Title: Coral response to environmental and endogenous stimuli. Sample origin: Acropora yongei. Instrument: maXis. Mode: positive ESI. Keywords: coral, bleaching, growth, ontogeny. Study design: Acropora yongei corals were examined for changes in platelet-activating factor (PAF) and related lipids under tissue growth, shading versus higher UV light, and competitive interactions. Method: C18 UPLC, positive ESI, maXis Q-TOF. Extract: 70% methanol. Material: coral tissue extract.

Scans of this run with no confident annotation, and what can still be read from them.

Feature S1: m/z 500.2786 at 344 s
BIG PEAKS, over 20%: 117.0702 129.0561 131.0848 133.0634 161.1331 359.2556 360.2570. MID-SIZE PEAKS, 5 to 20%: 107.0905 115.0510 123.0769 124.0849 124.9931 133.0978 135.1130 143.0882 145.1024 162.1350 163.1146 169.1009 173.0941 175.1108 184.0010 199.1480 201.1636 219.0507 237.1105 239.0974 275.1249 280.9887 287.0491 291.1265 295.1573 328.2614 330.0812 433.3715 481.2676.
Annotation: Ion formula probably C25H43NO7P+.
Assigned peaks: 117.0702 C9H9+ | 129.0561 C6H9O3+ | 131.0848 C10H11+ | 133.0634 C9H9O+ | 145.1024 C11H13+ | 161.1331 C12H17+ | 169.1009 C13H13+ | 173.0941 C12H13O+ | 175.1108 C12H15O+ | 199.1480 C15H19+ | 201.1636 C15H21+ | 237.1105 C13H17O4+ | 328.2614 C22H34NO+ loss of C3H9O6P | 359.2556 C23H35O3+ loss of C2H8NO4P

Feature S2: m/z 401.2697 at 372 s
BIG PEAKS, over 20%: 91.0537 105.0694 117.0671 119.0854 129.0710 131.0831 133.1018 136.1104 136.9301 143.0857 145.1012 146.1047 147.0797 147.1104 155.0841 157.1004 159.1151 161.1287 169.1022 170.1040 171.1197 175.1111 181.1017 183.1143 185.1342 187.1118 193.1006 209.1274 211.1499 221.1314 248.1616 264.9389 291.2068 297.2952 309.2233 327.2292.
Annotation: Ion formula probably C25H37O4+.
Assigned peaks: 91.0537 C7H7+ | 105.0694 C8H9+ | 119.0854 C9H11+ | 129.0710 C10H9+ | 133.1018 C10H13+ | 143.0857 C11H11+ | 145.1012 C11H13+ | 147.0797 C10H11O+ | 155.0841 C12H11+ | 157.1004 C12H13+ | 159.1151 C12H15+ | 169.1022 C13H13+ | 175.1111 C12H15O+ | 181.1017 C14H13+ | 185.1342 C14H17+ | 187.1118 C13H15O+ | 193.1006 C15H13+ | 211.1499 C16H19+ loss of C9H18O4 | 309.2233 C22H29O+ loss of C3H8O3 | 327.2292 C22H31O2+ loss of C3H6O2
Chance of each structure for C25H36O4 [M+H]+: Ophiobolin A, CC(C)=CC1CC(C)C2(CCC3(C)CC4C(C(=O)CC4(C)O)C(C=O)=CCC32)O1 0.19 | Bipolarin C, CC(C)=CC1CC(C)C2(CCC3(C)CC4C(C)=CC(=O)C4C(CO)=CC(O)C32)O1 0.03 | not listed 0.78

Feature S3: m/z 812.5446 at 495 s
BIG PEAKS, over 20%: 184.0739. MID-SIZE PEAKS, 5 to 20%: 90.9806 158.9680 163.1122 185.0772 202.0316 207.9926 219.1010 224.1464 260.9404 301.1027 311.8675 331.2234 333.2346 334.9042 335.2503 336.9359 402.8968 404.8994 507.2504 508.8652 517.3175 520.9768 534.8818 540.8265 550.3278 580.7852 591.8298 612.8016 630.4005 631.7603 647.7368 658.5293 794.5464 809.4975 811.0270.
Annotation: Ion formula probably C44H79NO10P+. A better scan would help confirm this.

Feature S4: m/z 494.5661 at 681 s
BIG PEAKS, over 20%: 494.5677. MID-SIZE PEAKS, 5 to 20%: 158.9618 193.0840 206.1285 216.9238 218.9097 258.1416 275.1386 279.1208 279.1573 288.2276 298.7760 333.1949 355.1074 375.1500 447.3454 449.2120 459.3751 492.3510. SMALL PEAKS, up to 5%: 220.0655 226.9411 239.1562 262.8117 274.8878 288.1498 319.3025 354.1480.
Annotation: Ion formula probably C34H72N+.
